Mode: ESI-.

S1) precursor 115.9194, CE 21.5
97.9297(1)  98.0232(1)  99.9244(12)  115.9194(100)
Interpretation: Likely inorganic or metal-containing ion. Eluted at 14.6 min.

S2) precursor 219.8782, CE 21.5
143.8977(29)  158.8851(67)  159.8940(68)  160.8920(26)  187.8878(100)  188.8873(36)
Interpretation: Likely inorganic or metal-containing ion. Eluted at 14.6 min.

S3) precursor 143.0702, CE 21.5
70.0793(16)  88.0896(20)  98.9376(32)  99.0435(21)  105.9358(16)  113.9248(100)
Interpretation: Likely inorganic or metal-containing ion. A better scan would help confirm this. The spectrum may be mixed. Eluted at 14.6 min.

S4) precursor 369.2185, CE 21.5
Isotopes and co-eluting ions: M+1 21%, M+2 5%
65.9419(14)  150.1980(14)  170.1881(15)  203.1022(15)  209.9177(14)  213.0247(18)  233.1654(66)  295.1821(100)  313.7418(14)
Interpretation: Tentative composition C22H29N2O3-. A better scan would help confirm this. Eluted at 14.6 min.
Assigned peaks: 295.1821 = C19H23N2O- | 233.1654 = C14H21N2O-

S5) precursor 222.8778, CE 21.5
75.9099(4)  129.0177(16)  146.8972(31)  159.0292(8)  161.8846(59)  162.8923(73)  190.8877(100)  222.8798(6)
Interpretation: Likely inorganic or metal-containing ion. Eluted at 14.6 min.

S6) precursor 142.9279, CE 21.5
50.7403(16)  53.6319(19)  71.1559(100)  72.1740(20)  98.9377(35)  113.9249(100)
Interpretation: Likely inorganic or metal-containing ion. A better scan would help confirm this. The spectrum may be mixed. Eluted at 14.6 min.

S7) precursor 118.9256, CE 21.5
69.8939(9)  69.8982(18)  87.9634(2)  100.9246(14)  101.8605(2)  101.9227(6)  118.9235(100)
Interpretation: Likely inorganic or metal-containing ion. A better scan would help confirm this. The spectrum may be mixed. Eluted at 14.6 min.

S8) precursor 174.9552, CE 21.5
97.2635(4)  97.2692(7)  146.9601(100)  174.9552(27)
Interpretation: Likely inorganic or metal-containing ion. A better scan would help confirm this. Eluted at 14.6 min.

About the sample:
Organism or sample type: Solanum lycopersicum
Mass spectrometer: Thermo Q Exactive Plus Orbitrap
This injection: material: roots; strain: Moneymaker; extract: isopropanol/chloroform/methanol lipid extraction; treatment: hypoxia (48 h waterlogging); method: C30 reversed phase, negative mode; chromatography: Reversed phase; Thermo Accucore C30 (150 x 2.1mm,2.6um)
Project: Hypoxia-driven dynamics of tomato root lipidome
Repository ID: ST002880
